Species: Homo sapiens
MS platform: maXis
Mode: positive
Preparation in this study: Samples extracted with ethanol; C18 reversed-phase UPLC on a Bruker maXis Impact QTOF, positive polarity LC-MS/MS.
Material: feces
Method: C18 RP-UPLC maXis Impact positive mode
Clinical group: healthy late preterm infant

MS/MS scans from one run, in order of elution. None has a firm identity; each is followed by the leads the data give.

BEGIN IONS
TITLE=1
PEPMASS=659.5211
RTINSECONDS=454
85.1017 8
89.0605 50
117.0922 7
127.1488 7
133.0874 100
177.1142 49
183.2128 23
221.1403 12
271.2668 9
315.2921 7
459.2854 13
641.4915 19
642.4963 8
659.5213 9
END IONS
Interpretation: Ion formula probably C33H72NO11+. What was isolated is the M+1 isotope of that ion.

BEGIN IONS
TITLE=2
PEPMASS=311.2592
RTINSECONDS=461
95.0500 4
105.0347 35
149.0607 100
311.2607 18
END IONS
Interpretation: Ion formula probably C19H35O3+. This ion alone may not settle the call.

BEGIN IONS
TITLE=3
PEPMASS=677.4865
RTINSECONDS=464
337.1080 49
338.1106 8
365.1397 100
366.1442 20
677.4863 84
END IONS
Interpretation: Ion formula probably C34H70NaO11+. This ion alone may not settle the call.

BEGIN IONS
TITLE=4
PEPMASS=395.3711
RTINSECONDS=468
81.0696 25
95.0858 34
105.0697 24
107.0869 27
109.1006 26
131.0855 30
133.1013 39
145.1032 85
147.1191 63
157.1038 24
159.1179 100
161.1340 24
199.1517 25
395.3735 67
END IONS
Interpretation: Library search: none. Ranked ion formulas (unconfirmed): C26H51S+ (score 0.08, explains 100%). Low-mass fragments fit 159.1179 C12H15+, 107.0869 C8H11+.

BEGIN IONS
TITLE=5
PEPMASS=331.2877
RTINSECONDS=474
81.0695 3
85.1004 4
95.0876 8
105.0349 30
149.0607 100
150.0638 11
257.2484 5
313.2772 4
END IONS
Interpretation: Ion formula probably C19H39O4+. This scan alone may not settle the call.

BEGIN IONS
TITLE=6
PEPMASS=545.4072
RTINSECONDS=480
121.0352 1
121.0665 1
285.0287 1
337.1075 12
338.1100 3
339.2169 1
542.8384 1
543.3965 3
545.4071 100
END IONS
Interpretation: Ion formula probably C28H58NaO8+. This ion alone may not settle the call.

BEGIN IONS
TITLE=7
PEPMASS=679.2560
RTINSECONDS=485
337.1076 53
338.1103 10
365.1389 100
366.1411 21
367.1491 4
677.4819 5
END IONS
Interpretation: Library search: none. Ranked ion formulas (unconfirmed): C40H39O10+ (score 0.12, explains 93%).

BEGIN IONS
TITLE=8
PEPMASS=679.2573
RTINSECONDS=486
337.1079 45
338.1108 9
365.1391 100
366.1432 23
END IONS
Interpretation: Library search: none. Ranked ion formulas (unconfirmed): C31H44NaO15+ (score 0.10, explains 96%).

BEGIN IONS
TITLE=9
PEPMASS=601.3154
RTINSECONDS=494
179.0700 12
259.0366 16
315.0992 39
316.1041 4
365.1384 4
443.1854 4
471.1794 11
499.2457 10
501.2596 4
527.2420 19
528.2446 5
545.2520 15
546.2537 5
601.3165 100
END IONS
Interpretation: Likely formula C28H51O10P ([M+Na]+, ion C28H51NaO10P+). This scan alone may not settle the call.
Fragment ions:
601.3165: precursor
545.2520: C24H43NaO10P+
527.2420: C24H41NaO9P+
471.1794: C20H33NaO9P+
443.1854: C19H33NaO8P+
365.1384: C15H26O8P+

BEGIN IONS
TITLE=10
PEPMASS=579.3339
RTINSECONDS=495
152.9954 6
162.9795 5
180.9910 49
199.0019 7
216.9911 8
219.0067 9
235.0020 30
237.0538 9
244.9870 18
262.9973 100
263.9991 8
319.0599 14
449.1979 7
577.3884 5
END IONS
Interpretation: Ion formula probably C28H52O10P+. This scan alone may not settle the call.

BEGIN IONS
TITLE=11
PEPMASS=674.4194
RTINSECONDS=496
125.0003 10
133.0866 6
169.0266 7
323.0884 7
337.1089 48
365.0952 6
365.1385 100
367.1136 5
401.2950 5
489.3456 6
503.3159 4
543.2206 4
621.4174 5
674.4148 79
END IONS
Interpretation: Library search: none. Ranked ion formulas (unconfirmed): C38H61NO7P+ (score 0.12, explains 96%).

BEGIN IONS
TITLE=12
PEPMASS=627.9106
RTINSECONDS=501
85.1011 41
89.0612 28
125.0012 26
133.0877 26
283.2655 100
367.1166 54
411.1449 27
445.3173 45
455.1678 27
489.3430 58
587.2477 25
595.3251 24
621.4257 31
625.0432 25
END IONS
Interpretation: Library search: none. Formula: undetermined. Low-mass fragments fit 89.0612 C4H9O2+, 85.1011 C6H13+. Commonly read as 89.0612 (polyethylene glycol unit), though other structures fit.

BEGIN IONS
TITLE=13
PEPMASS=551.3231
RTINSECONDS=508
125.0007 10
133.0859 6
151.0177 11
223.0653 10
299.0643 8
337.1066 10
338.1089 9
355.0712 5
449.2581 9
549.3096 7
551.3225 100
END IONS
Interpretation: Ion formula probably C28H48NaO9+. This ion alone may not settle the call.

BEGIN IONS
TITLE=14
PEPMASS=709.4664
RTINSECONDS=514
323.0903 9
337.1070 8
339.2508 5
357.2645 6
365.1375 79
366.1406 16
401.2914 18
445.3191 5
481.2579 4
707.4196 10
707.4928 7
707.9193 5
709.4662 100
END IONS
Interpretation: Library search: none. Ranked ion formulas (unconfirmed): C43H65O8+ (score 0.09, explains 78%).

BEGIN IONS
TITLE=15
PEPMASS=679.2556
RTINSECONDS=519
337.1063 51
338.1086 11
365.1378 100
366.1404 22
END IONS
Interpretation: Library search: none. Ranked ion formulas (unconfirmed): C40H39O10+ (score 0.15, explains 96%).

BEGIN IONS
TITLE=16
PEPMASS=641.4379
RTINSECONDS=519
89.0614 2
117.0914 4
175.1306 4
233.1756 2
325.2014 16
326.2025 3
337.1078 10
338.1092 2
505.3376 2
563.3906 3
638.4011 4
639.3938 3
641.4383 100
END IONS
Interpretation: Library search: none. Formula: undetermined. Precursor loses C6H6 to 563.3906. Low-mass fragments fit 89.0614 C4H9O2+.

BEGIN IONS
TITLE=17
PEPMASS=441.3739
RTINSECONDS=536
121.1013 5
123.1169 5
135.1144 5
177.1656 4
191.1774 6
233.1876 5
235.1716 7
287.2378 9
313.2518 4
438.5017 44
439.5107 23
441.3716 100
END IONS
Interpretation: Composition C30H49O2+; not identified further. This scan alone may not settle the call.

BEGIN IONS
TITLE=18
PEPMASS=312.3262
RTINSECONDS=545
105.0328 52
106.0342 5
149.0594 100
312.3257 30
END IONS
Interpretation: Composition C20H42NO+; not identified further. This scan alone may not settle the call. Much of the strong signal is not assigned to this ion.

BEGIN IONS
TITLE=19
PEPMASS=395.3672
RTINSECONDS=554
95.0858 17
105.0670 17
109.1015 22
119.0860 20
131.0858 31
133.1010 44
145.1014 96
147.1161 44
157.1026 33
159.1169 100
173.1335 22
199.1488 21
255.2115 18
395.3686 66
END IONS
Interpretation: Ion formula probably C29H47+. Likely class: Steroids and steroid derivatives.
Chance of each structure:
Ikshusterol, CCC(CCC(C)C1CCC2C3C(O)C=C4CC(O)CCC4(C)C3CCC12C)C(C)C as [M+H-2H2O]+, p=0.19
Stigmast-4-ene-3,6-diol, CCC(CCC(C)C1CCC2C3CC(O)C4=CC(O)CCC4(C)C3CCC12C)C(C)C as [M+H-2H2O]+, p=0.04
CCC(CCC(C)C1CCC2C3C=CC4=CC=CCC4(C)C3CCC12C)C(C)C as [M+H]+, p=0.04
not listed, p=0.73
Fragment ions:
395.3686: precursor
255.2115: C19H27+
199.1488: C15H19+
173.1335: C13H17+
159.1169: C12H15+
157.1026: C12H13+
147.1161: C11H15+
145.1014: C11H13+
133.1010: C10H13+
131.0858: C10H11+
119.0860: C9H11+
109.1015: C8H13+
95.0858: C7H11+

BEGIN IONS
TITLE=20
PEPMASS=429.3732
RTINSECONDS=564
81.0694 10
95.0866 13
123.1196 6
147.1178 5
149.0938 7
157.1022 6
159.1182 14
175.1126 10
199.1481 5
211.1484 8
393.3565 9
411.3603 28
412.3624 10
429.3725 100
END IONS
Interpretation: Likely formula C29H48O2 ([M+H]+, ion C29H49O2+). Likely class: Steroids and steroid derivatives.
Chance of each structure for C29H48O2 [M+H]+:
CCC(CCC(C)C1CCC2C3C(=O)C=C4CC(O)CCC4(C)C3CCC12C)C(C)C, p=0.23
6alpha-hydroxystigmast-4-en-3-one, CCC(CCC(C)C1CCC2C3CC(O)C4=CC(=O)CCC4(C)C3CCC12C)C(C)C, p=0.10
CCC(CCC(C)C1CCC2C3C(C=O)=C4CC(O)CCC4(C)C3CCC12C)C(C)C, p=0.05
not listed, p=0.62
Fragment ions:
429.3725: precursor
411.3603: C29H47O+
393.3565: C29H45+
211.1484: C16H19+
199.1481: C15H19+
175.1126: C12H15O+
159.1182: C12H15+
157.1022: C12H13+
147.1178: C11H15+
95.0866: C7H11+
81.0694: C6H9+

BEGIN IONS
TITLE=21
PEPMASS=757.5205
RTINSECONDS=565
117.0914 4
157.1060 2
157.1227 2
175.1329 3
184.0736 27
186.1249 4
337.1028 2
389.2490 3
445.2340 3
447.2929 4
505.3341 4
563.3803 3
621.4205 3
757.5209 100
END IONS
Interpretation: Ion formula probably C42H75N2NaO6P+. This ion alone may not settle the call.
Fragment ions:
757.5209: precursor
186.1249: C11H17NNa+
175.1329: C9H19O3+
157.1227: C9H17O2+
117.0914: C6H13O2+

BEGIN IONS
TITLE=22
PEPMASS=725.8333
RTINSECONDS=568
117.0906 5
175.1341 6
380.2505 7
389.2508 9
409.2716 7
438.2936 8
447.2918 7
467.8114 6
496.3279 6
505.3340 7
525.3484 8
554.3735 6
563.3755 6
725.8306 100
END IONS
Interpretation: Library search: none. Formula: undetermined.

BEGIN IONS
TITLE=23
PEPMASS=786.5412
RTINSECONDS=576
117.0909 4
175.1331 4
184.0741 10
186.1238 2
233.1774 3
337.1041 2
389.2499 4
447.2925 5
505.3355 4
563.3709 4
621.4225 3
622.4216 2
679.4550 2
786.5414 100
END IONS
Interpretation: Ion formula probably C44H78NNaO7P+. This ion alone may not settle the call.
Fragment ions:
786.5414: precursor
621.4225: C34H63NaO6P+
233.1774: C12H25O4+
175.1331: C9H19O3+
117.0909: C6H13O2+

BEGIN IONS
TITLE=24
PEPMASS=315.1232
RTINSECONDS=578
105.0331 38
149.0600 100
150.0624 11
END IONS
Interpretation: Likely Diethylene glycol dibenzoate, O=C(OCCOCCOC(=O)c1ccccc1)c1ccccc1 or a close isomer (C18H18O5, [M+H]+).
Chance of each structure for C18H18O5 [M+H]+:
Diethylene glycol dibenzoate, O=C(OCCOCCOC(=O)c1ccccc1)c1ccccc1, p=0.42
not listed, p=0.58
Fragment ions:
149.0600: C9H9O2+
105.0331: C7H5O+

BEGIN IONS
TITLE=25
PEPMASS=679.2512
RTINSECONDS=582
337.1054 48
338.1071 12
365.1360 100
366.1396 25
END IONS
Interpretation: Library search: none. Ranked ion formulas (unconfirmed): C33H44O13P+ (score 0.16, explains 100%).

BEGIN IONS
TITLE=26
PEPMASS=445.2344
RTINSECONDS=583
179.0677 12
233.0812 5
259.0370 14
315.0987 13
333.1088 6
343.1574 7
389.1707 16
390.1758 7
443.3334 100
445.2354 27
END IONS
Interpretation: Ion formula probably C20H39NaO7P+.

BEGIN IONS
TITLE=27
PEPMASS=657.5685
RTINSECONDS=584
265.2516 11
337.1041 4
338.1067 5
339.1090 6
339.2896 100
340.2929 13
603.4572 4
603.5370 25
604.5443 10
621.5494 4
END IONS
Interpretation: Ion formula probably C39H77O7+.
Fragment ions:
603.5370: C39H71O4+
339.2896: C21H39O3+
265.2516: C18H33O+

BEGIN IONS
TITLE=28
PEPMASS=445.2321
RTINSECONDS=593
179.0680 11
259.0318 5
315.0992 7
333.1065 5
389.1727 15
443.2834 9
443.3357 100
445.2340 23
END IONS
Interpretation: Ion formula probably C20H39NaO7P+. Much of the strong signal is not assigned to this ion.

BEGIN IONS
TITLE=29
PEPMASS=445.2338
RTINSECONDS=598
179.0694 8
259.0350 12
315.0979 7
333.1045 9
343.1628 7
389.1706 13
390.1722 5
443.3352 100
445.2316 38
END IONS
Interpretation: Ion formula probably C20H39NaO7P+. Much of the strong signal is not assigned to this ion.
